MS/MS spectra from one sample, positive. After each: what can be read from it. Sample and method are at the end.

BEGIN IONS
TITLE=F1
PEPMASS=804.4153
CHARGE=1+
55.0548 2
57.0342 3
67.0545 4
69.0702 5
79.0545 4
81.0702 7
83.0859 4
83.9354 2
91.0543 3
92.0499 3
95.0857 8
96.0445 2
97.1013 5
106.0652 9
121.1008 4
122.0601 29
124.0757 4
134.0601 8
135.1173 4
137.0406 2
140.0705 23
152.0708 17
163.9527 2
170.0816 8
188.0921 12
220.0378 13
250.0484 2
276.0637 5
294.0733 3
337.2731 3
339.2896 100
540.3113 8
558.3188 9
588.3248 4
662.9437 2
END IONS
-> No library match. No confident formula. By mass alone: 170.0816 C8H12NO3+, 152.0708 C8H10NO2+, 140.0705 C7H10NO2+, 122.0601 C7H8NO+, 106.0652 C7H8N+, 95.0857 C7H11+, 81.0702 C6H9+, 69.0702 C5H9+. RT 10.7 min.

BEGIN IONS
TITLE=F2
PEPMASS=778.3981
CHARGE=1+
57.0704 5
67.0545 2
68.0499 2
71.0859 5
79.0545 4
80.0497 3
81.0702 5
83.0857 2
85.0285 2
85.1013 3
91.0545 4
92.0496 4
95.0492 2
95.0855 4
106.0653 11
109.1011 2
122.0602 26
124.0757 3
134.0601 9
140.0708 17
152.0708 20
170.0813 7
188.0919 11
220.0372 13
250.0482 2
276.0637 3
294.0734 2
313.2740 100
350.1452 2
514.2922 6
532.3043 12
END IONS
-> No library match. No confident formula. By mass alone: 170.0813 C8H12NO3+, 152.0708 C8H10NO2+, 140.0708 C7H10NO2+, 122.0602 C7H8NO+, 106.0653 C7H8N+. RT 10.6 min.

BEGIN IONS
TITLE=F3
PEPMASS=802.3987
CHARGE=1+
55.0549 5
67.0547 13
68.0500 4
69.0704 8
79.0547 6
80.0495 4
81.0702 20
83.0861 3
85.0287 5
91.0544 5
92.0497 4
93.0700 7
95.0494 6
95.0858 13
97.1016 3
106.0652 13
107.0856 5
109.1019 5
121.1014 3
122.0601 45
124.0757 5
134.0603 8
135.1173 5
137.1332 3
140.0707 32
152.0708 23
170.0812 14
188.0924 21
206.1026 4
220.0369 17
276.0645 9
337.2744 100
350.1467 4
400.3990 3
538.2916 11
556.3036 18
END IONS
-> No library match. No confident formula. By mass alone: 170.0812 C8H12NO3+, 152.0708 C8H10NO2+, 140.0707 C7H10NO2+, 135.1173 C10H15+, 122.0601 C7H8NO+, 109.1019 C8H13+, 107.0856 C8H11+, 106.0652 C7H8N+, 95.0858 C7H11+, 95.0494 C6H7O+, 93.0700 C7H9+, 91.0544 C7H7+, 85.0287 C4H5O2+, 81.0702 C6H9+, 79.0547 C6H7+, 69.0704 C5H9+, 67.0547 C5H7+. RT 10.4 min.

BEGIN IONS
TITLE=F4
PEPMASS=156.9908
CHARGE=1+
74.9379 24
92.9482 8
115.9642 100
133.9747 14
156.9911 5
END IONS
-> Likely inorganic or metal-containing ion. RT 10.6 min.

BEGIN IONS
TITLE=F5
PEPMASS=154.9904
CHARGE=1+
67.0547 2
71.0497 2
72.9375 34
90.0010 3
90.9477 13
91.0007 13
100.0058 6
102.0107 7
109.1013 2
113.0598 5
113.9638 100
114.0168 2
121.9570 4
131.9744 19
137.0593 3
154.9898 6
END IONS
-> Probably not a sample metabolite as such: iron adduct ion, FeC4H7N2O+. RT 10.4 min.

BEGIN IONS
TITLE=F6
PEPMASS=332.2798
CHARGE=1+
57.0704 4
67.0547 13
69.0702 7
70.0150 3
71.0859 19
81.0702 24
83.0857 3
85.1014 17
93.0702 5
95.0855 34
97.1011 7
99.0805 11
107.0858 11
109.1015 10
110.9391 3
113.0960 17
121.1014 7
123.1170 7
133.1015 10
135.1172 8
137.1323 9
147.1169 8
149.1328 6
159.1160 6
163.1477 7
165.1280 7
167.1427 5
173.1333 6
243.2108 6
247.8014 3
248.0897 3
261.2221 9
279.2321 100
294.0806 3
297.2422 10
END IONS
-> C18H38NO4+; most likely C18H34O4 as [M+NH4]+. No structure assigned. RT 10.4 min.
Peak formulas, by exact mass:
- 297.2422 C18H33O3+ (H2O + NH3 lost)
- 279.2321 C18H31O2+ (2 H2O + NH3 lost)
- 261.2221 C18H29O+ (H9NO3 lost)
- 243.2108 C18H27+ (H11NO4 lost)
- 173.1333 C13H17+
- 167.1427 C11H19O+
- 165.1280 C11H17O+
- 163.1477 C12H19+
- 149.1328 C11H17+
- 147.1169 C11H15+
- 137.1323 C10H17+
- 135.1172 C10H15+
- 133.1015 C10H13+
- 123.1170 C9H15+
- 121.1014 C9H13+
- 113.0960 C7H13O+
- 109.1015 C8H13+
- 107.0858 C8H11+
- 99.0805 C6H11O+
- 97.1011 C7H13+
- 95.0855 C7H11+
- 93.0702 C7H9+
- 85.1014 C6H13+
- 81.0702 C6H9+
- 71.0859 C5H11+
- 69.0702 C5H9+
- 67.0547 C5H7+
- 57.0704 C4H9+

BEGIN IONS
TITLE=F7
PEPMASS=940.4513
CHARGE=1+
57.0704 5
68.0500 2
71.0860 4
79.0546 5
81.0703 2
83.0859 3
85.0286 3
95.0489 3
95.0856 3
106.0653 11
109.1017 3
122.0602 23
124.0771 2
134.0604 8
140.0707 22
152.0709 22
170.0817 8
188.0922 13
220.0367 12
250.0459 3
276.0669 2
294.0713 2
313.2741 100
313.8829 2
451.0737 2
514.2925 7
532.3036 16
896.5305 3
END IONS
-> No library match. No confident formula. By mass alone: 170.0817 C8H12NO3+, 152.0709 C8H10NO2+, 140.0707 C7H10NO2+, 122.0602 C7H8NO+, 106.0653 C7H8N+. RT 10.5 min.

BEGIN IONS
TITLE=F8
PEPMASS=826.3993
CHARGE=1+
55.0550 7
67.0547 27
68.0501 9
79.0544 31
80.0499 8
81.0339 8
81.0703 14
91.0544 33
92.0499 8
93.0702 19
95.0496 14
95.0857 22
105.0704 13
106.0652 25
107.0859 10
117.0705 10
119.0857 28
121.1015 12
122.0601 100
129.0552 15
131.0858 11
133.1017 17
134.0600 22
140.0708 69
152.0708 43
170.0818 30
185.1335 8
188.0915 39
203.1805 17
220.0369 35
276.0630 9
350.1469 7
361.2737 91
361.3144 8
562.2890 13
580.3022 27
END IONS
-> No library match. No confident formula. By mass alone: 170.0818 C8H12NO3+, 152.0708 C8H10NO2+, 140.0708 C7H10NO2+, 133.1017 C10H13+, 131.0858 C10H11+, 129.0552 C6H9O3+, 122.0601 C7H8NO+, 121.1015 C9H13+, 119.0857 C9H11+, 117.0705 C9H9+, 107.0859 C8H11+, 106.0652 C7H8N+, 105.0704 C8H9+, 95.0857 C7H11+, 95.0496 C6H7O+, 93.0702 C7H9+, 92.0499 C6H6N+, 91.0544 C7H7+, 81.0703 C6H9+, 81.0339 C5H5O+, 80.0499 C5H6N+, 79.0544 C6H7+, 68.0501 C4H6N+, 67.0547 C5H7+. Commonly read as 91.0544 (benzyl or tropylium), though other structures fit. RT 10.4 min.

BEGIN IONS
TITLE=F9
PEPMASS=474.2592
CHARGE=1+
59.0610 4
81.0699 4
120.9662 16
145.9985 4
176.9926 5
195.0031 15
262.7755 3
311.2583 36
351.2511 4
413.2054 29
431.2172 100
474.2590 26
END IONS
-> A weak lead: LPE 16:1, C21H42NO7P, [M+Na]+. RT 10.5 min.
Peak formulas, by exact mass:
- 474.2590 precursor
- 431.2172 C19H37NaO7P+ (C2H5N lost)
- 413.2054 C19H35NaO6P+ (C2H7NO lost)
- 351.2511 C19H36NaO4+
- 311.2583 C19H35O3+
- 195.0031 C3H9NaO6P+
- 176.9926 C3H7NaO5P+

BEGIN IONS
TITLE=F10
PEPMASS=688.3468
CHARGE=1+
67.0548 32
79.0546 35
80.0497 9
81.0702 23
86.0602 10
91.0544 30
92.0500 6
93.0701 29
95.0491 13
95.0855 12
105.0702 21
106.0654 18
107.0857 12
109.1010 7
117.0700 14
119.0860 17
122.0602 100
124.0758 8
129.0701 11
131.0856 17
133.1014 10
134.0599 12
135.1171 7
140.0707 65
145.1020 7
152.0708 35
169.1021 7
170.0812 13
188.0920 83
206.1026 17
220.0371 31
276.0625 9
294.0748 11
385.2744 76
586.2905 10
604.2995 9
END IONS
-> [M+H]+ of C33H54NO12P; a weak lead is CCC=CCC=CCC=CCC=CCC=CCC=CCCC(=O)OC(CO)COP(=O)(O)OCCNCC1(O)OCC(O)C(O)C1O or something close to it. RT 10.6 min.
Candidates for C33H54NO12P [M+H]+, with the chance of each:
- CCC=CCC=CCC=CCC=CCC=CCC=CCCC(=O)OCC(O)COP(=O)(O)OCCNCC1(O)OCC(O)C(O)C1O (0.30)
- CCC=CCC=CCC=CCC=CCC=CCC=CCCC(=O)OC(CO)COP(=O)(O)OCCNCC1(O)OCC(O)C(O)C1O (0.29)
- other (0.41)
Peak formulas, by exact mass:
- 385.2744 C25H37O3+
- 294.0748 C10H17NO7P+
- 276.0625 C10H15NO6P+
- 220.0371 C7H11NO5P+
- 206.1026 C8H16NO5+
- 188.0920 C8H14NO4+
- 170.0812 C8H12NO3+
- 169.1021 C13H13+
- 152.0708 C8H10NO2+
- 145.1020 C11H13+
- 140.0707 C7H10NO2+
- 135.1171 C10H15+
- 134.0599 C8H8NO+
- 133.1014 C10H13+
- 131.0856 C10H11+
- 129.0701 C10H9+
- 124.0758 C7H10NO+
- 122.0602 C7H8NO+
- 119.0860 C9H11+
- 117.0700 C9H9+
- 109.1010 C8H13+
- 107.0857 C8H11+
- 106.0654 C7H8N+
- 105.0702 C8H9+
- 95.0855 C7H11+
- 95.0491 C6H7O+
- 93.0701 C7H9+
- 92.0500 C6H6N+
- 91.0544 C7H7+
- 86.0602 C4H8NO+
- 81.0702 C6H9+
- 80.0497 C5H6N+
- 79.0546 C6H7+
- 67.0548 C5H7+

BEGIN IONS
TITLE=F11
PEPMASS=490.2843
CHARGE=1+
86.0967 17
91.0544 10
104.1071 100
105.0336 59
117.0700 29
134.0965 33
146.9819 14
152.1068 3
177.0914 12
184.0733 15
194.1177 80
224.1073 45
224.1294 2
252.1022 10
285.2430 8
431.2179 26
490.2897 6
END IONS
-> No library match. Tentative formulas, best first: C24H44NO7S+, score 0.36. By mass alone: 134.0965 C9H12N+, 117.0700 C9H9+, 104.1071 C5H14NO+, 91.0544 C7H7+, 86.0967 C5H12N+. Commonly read as 104.1071 (choline), though other structures fit. RT 10.4 min.

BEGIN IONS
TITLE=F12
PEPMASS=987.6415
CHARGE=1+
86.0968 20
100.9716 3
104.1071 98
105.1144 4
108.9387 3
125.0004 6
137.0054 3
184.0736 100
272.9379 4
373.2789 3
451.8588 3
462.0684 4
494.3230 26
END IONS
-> Ion formula probably C48H97N2O14P2+. Class: Glycerophospholipids. RT 10.6 min.
Peak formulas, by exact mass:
- 184.0736 C5H15NO4P+
- 125.0004 C2H6O4P+
- 104.1071 C5H14NO+
- 86.0968 C5H12N+

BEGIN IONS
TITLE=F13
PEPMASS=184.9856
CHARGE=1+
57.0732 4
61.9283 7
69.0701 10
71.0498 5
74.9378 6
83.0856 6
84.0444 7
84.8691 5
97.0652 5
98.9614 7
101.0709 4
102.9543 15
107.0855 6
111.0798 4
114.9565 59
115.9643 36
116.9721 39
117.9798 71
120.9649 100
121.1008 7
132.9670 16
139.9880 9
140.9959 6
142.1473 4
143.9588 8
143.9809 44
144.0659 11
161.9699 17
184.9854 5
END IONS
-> Likely inorganic or metal-containing ion. RT 10.6 min.

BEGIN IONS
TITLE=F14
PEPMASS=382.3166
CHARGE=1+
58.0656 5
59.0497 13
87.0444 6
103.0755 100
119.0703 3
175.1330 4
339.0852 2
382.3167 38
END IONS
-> Ion formula probably C19H44NO6+. RT 10.3 min.
Candidates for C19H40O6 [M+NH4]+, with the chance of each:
- CCCCCCCCOCCOCCOCCOCCOCCOC (0.40)
- other (0.60)
Peak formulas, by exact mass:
- 382.3167 precursor
- 103.0755 C5H11O2+
- 87.0444 C4H7O2+
- 59.0497 C3H7O+

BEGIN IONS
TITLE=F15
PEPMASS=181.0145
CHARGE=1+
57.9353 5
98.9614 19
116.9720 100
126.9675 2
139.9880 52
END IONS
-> Likely inorganic or metal-containing ion. RT 10.3 min.

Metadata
Acquired on: Q Exactive
Sample metadata: extract: methanol-water 1:1; method: reverse phase C18, positive ESI, Q Exactive; material: Mayonnaise
Data set: Burger ingredients common human diet
Tags: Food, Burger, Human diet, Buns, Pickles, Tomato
